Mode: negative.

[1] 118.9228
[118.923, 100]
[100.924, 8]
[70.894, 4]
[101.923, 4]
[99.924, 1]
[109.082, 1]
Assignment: Likely inorganic or metal-containing ion. The spectrum may be mixed. Elutes at 19.3 min. Collision energy 21.5.

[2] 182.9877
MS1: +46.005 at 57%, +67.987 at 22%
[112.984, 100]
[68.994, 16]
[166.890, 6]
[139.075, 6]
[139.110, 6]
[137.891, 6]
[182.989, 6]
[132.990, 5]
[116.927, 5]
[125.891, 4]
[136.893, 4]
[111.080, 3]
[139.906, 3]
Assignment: Likely inorganic or metal-containing ion. Elutes at 19.3 min. Collision energy 21.5.

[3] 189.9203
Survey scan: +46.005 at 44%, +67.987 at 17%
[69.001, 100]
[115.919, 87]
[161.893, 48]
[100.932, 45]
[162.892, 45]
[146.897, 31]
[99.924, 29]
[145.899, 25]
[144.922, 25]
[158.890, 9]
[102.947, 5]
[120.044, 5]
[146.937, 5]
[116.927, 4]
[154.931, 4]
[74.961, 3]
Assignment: Likely inorganic or metal-containing ion. Elutes at 19.3 min. Collision energy 21.5.

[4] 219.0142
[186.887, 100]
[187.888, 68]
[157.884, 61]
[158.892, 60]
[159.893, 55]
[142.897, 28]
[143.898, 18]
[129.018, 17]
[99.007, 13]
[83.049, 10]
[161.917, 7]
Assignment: Likely inorganic or metal-containing ion. The spectrum may be mixed. Elutes at 19.2 min. Collision energy 21.5.

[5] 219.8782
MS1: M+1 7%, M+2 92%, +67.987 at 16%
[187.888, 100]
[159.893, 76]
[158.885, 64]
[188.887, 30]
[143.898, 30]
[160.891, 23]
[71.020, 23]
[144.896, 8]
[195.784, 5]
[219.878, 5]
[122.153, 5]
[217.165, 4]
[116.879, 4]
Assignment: Likely inorganic or metal-containing ion. Elutes at 19.1 min. Collision energy 21.5.

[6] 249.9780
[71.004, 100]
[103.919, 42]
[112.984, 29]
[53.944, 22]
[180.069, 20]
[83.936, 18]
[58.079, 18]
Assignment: Likely inorganic or metal-containing ion. A better scan would help confirm this. Elutes at 19.3 min. Collision energy 21.5.

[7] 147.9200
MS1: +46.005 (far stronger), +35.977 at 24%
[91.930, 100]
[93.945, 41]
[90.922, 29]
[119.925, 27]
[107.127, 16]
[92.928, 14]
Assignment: Likely inorganic or metal-containing ion. Elutes at 19.1 min. Collision energy 21.5.

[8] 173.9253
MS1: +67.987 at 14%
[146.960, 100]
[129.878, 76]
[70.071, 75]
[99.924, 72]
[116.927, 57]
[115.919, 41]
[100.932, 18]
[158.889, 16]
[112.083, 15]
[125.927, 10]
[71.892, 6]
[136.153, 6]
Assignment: Likely inorganic or metal-containing ion. Elutes at 19.3 min. Collision energy 21.5.

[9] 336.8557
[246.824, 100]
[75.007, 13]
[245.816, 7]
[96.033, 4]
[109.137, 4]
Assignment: Likely inorganic or metal-containing ion. Elutes at 19.3 min. Collision energy 21.5.

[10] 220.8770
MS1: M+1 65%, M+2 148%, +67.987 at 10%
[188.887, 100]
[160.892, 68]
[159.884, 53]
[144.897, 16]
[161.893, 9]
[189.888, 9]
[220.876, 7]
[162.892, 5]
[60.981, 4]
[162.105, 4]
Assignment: Likely inorganic or metal-containing ion. Elutes at 19.1 min. Collision energy 21.5.

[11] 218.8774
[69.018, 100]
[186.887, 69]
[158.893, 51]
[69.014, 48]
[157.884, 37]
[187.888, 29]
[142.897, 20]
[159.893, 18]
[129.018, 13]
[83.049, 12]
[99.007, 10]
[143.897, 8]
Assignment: Likely inorganic or metal-containing ion. The spectrum may be mixed. Elutes at 19.3 min. Collision energy 21.5.

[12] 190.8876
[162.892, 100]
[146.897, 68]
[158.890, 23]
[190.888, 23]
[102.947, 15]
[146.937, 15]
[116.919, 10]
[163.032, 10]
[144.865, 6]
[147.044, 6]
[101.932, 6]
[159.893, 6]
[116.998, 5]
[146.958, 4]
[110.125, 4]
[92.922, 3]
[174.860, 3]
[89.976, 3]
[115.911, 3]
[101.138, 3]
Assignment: Likely inorganic or metal-containing ion. The spectrum may be mixed. Elutes at 19.1 min. Collision energy 21.5.

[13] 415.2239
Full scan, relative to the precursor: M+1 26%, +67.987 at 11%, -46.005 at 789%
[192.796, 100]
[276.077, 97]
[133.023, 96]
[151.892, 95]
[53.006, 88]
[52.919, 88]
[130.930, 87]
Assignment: Ion formula probably C23H31N2O5-. Another ion of the same compound would help confirm this. Much of the strong signal is not assigned to this ion. Elutes at 19.3 min. Collision energy 21.5.

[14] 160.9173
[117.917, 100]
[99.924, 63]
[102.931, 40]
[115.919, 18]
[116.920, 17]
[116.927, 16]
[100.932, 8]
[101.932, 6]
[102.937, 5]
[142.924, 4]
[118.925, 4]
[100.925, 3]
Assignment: Likely inorganic or metal-containing ion. The spectrum may be mixed. Elutes at 19.1 min. Collision energy 21.5.

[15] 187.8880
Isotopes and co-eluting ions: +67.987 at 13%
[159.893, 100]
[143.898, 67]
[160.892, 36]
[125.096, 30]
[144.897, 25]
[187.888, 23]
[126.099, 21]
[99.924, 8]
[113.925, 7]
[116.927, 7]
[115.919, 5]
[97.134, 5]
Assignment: Likely inorganic or metal-containing ion. Elutes at 19.2 min. Collision energy 21.5.

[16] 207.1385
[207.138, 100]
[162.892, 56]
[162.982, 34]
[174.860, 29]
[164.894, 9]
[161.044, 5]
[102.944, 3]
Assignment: Likely inorganic or metal-containing ion. The spectrum may be mixed. Elutes at 19.3 min. Collision energy 21.5.

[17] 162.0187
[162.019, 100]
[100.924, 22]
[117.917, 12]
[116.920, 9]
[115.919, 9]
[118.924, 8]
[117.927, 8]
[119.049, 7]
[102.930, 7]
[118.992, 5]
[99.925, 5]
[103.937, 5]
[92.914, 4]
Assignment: Likely inorganic or metal-containing ion. Elutes at 19.1 min. Collision energy 21.5.

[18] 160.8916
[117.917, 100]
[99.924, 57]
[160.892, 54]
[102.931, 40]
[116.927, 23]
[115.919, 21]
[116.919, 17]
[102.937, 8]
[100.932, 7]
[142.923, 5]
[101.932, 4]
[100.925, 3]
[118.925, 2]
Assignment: Likely inorganic or metal-containing ion. The spectrum may be mixed. Elutes at 19.3 min. Collision energy 21.5.

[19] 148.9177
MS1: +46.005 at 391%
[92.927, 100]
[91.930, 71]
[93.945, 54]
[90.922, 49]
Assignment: Likely inorganic or metal-containing ion. Elutes at 19.2 min. Collision energy 21.5.

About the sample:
Source: Solanum lycopersicum
MS platform: Thermo Q Exactive Plus Orbitrap
Study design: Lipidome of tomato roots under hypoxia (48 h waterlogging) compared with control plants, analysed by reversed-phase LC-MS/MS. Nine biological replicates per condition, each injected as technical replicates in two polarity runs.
Strain: Moneymaker
Treatment: hypoxia (48 h waterlogging)
Method: C30 reversed phase, negative mode
Extract: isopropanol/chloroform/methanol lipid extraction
Material: roots
Data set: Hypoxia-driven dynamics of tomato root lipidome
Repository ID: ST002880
